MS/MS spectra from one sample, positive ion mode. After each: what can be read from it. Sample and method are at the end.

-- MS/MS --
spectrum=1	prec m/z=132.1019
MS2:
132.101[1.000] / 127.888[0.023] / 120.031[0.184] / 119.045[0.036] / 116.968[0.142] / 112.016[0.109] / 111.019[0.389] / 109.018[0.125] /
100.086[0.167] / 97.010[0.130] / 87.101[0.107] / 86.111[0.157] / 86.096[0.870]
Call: Losses from the precursor: CH2O2 to 86.096. By mass alone: 86.096 C5H12N+. tR 7.4 min.

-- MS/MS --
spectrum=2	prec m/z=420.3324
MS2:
420.329[0.051] / 403.307[0.054] [C22H43O6+ (NH3 lost)] / 402.197[0.042] / 385.272[0.043] / 376.339[0.037] / 367.191[0.068] / 363.193[0.039] / 315.204[0.043] /
293.113[0.047] / 292.073[0.043] / 263.135[0.037] / 261.275[0.052] / 237.046[0.041] / 233.119[0.040] / 223.121[0.047] [C9H19O6+] / 215.151[0.041] /
207.141[0.046] [C13H19O2+] / 203.143[0.037] / 201.165[0.039] / 197.081[0.049] [C10H13O4+] / 195.122[0.070] [C8H19O5+] / 191.102[0.039] / 187.149[0.040] [C14H19+] / 183.156[0.037] /
180.989[0.129] / 173.147[0.073] / 172.141[0.163] / 171.139[1.000] [C10H19O2+] / 159.121[0.044] / 158.175[0.039] / 151.109[0.044] / 149.091[0.036] /
139.083[0.038] / 135.089[0.041] / 111.118[0.041] [C8H15+] / 109.101[0.039]
Call: [M+NH4]+ of C22H42O6; a weak lead is Triethylene glycol bis(2-ethylhexanoate), CCCCC(CC)C(=O)OCCOCCOCCOC(=O)C(CC)CCCC or something close to it. This scan alone may not settle the call. tR 7.5 min.
Chance of each structure for C22H42O6 [M+NH4]+: Triethylene glycol bis(2-ethylhexanoate), CCCCC(CC)C(=O)OCCOCCOCCOC(=O)C(CC)CCCC, p=0.27; something else, p=0.73

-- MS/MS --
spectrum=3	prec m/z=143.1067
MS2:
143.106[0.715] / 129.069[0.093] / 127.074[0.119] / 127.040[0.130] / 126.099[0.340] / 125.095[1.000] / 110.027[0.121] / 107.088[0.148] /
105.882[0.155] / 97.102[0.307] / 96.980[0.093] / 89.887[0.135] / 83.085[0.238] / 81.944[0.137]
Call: Losses from the precursor: CH2O2 to 97.102, C2H4O2 to 83.085. By mass alone: 97.102 C7H13+, 83.085 C6H11+. tR 3.4 min.

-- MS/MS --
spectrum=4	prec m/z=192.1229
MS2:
192.125[0.109] [precursor] / 176.103[0.103] / 176.068[0.099] / 175.097[0.832] [C8H15O4+ (NH3 lost)] / 173.096[0.128] / 170.043[0.168] / 167.983[0.128] / 163.073[0.120] /
162.968[0.084] / 162.061[0.078] / 161.064[0.318] / 158.105[0.139] / 158.082[0.139] [C7H12NO3+ (CH6O lost)] / 157.086[1.000] [C8H13O3+ (H2O + NH3 lost)] / 149.062[0.091] / 148.117[0.099] /
147.117[0.154] / 147.081[0.130] / 140.988[0.171] / 139.078[0.234] [C8H11O2+ (2 H2O + NH3 lost)] / 137.920[0.116] / 134.104[0.074] / 133.100[0.118] / 133.066[0.091] /
131.083[0.103] / 127.076[0.114] [C7H11O2+ (CH7NO2 lost)] / 120.056[0.093] / 117.016[0.137] / 113.092[0.112] / 111.080[0.118] [C7H11O+ (CH7NO3 lost)] / 107.100[0.101] / 106.041[0.160] /
105.067[0.229] / 103.057[0.112] / 96.059[0.135] / 83.084[0.086]
Call: Best ion formula, uncertain: C8H18NO4+. This scan alone may not settle the call. tR 2.7 min.

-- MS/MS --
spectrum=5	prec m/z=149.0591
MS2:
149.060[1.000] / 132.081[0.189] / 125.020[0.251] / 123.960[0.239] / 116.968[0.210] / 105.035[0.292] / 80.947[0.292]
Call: Best ion formula, uncertain: C9H9O2+. This scan alone may not settle the call. tR 8.7 min.

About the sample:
Source: Homo sapiens
MS platform: maXis
Preparation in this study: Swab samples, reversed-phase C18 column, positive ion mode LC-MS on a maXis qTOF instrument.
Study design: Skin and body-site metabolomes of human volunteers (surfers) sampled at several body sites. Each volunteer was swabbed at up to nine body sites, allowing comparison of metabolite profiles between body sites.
Method: C18 column, positive mode, maXis
Material: swab, nose
Study: Surferbiome Morocco
Keywords: surferbiome, americangut
